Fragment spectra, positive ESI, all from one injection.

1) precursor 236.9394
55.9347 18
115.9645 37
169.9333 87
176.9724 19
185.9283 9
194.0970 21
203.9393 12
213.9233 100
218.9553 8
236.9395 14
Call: Likely inorganic or metal-containing ion. (p = 0.65). CE 25.

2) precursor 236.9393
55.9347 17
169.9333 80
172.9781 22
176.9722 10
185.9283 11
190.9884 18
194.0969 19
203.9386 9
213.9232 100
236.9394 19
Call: Likely inorganic or metal-containing ion. (p = 0.80). CE 25.

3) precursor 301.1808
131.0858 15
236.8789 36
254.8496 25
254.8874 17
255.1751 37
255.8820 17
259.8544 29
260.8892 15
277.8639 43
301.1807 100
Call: Precursor loses CH2O2 to 255.1751. Fragments with one fitting formula: 131.0858 C10H11+. CE 25.

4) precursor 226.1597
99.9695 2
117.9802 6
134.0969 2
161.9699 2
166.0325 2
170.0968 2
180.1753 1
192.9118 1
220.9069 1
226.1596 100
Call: Precursor loses C4H8 to 170.0968. Fragments with one fitting formula: 170.0968 C12H12N+, 134.0969 C9H12N+. CE 25.

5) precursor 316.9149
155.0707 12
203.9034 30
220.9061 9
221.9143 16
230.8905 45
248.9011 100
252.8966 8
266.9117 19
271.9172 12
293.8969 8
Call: Likely inorganic or metal-containing ion. (p = 0.80). CE 25.

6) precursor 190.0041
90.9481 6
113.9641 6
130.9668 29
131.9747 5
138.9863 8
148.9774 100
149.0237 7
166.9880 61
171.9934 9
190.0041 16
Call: Likely inorganic or metal-containing ion. (p = 0.80). CE 25.

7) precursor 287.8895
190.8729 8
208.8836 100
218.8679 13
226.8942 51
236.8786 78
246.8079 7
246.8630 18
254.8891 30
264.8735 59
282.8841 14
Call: Likely inorganic or metal-containing ion. (p = 0.80). CE 25.

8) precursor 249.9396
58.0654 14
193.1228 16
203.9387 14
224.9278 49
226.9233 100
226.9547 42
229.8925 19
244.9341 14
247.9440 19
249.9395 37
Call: Likely inorganic or metal-containing ion. (p = 0.80). CE 25.

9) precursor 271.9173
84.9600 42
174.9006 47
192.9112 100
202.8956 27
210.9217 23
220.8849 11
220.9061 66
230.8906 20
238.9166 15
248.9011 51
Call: Likely inorganic or metal-containing ion. (p = 0.80). CE 25.

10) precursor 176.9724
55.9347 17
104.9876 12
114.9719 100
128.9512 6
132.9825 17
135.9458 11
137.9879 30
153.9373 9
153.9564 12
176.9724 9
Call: Likely inorganic or metal-containing ion. (p = 0.80). CE 25.

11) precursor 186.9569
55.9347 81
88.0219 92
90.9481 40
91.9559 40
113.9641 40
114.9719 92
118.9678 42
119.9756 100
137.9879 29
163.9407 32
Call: Likely inorganic or metal-containing ion. (p = 0.80). CE 25.

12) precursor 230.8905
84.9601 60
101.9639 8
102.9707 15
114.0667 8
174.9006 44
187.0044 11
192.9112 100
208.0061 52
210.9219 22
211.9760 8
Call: Likely inorganic or metal-containing ion. (p = 0.80). CE 25.

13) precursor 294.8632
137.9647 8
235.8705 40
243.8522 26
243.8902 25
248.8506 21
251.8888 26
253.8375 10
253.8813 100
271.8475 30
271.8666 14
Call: Likely inorganic or metal-containing ion. (p = 0.80). CE 25.

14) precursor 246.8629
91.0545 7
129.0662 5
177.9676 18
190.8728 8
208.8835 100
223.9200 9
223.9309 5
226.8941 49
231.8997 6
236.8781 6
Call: Likely inorganic or metal-containing ion. (p = 0.80). CE 25.

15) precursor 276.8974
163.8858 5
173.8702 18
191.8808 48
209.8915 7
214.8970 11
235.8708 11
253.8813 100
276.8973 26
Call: Likely inorganic or metal-containing ion. (p = 0.80). CE 25.

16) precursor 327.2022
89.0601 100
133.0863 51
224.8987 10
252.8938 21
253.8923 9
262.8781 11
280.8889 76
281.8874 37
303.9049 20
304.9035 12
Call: [M+H]+ of C14H30O8; best candidate, uncertain: heptaethylene glycol, OCCOCCOCCOCCOCCOCCOCCO. Some main peaks are unassigned, so the spectrum may be mixed. CE 25.

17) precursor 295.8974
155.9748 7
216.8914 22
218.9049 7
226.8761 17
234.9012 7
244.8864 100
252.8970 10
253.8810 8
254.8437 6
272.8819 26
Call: Likely inorganic or metal-containing ion. (p = 0.80). CE 25.

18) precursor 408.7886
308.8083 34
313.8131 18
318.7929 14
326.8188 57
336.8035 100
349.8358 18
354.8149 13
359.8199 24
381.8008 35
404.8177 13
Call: Likely inorganic or metal-containing ion. (p = 0.80). CE 25.

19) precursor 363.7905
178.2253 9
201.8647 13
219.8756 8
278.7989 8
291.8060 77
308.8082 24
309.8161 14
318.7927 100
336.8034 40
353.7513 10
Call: Likely inorganic or metal-containing ion. (p = 0.80). CE 25.

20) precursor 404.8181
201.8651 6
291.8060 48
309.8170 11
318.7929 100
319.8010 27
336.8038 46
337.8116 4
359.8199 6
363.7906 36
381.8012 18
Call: Likely inorganic or metal-containing ion. (p = 0.80). CE 25.

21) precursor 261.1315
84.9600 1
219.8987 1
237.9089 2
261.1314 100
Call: Likely inorganic or metal-containing ion. (p = 0.80). CE 25.

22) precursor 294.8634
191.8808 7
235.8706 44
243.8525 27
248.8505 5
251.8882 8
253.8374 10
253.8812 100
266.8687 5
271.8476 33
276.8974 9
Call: Likely inorganic or metal-containing ion. (p = 0.80). CE 25.

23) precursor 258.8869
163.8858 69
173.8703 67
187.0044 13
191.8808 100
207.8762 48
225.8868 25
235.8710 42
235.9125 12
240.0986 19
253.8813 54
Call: Not annotated. CE 25.

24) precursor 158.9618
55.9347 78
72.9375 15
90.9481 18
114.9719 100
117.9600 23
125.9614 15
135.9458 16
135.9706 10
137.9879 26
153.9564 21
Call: Likely inorganic or metal-containing ion. (p = 0.80). CE 25.

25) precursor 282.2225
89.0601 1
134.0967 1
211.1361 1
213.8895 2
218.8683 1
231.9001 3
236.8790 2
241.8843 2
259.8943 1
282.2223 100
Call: Fragments with one fitting formula: 134.0967 C9H12N+. CE 25.

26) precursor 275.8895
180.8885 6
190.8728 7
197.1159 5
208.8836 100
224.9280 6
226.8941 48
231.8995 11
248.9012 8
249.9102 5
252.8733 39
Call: Likely inorganic or metal-containing ion. (p = 0.80). CE 25.

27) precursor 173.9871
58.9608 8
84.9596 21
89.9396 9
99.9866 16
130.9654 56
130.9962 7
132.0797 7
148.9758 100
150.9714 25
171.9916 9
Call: Likely inorganic or metal-containing ion. (p = 0.65). CE 10.

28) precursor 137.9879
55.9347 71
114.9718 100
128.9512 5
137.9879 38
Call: Likely inorganic or metal-containing ion. (p = 0.80). CE 25.

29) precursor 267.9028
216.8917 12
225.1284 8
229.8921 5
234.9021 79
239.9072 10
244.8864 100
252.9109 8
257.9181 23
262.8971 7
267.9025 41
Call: Likely inorganic or metal-containing ion. (p = 0.80). CE 25.

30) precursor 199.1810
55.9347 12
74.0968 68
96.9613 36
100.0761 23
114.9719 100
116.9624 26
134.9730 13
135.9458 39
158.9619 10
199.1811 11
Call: Composition C11H23N2O+; not identified further. Some main peaks are unassigned, so the spectrum may be mixed. CE 25.

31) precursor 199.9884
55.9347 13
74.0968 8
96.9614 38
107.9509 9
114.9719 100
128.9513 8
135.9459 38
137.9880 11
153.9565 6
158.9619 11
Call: Likely inorganic or metal-containing ion. (p = 0.80). CE 25.

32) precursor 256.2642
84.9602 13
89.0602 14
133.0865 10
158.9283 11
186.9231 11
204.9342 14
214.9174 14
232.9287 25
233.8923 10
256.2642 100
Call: Unknown. CE 25.

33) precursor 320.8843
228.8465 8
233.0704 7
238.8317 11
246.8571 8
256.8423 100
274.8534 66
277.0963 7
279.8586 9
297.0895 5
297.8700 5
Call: Likely inorganic or metal-containing ion. (p = 0.80). CE 25.

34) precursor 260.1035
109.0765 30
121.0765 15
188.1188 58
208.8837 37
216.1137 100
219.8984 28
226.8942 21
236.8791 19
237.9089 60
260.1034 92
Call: Precursor loses CO2 to 216.1137. Fragments with one fitting formula: 121.0765 C7H9N2+, 109.0765 C6H9N2+. CE 25.

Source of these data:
Source given for the study: Homo sapiens
Data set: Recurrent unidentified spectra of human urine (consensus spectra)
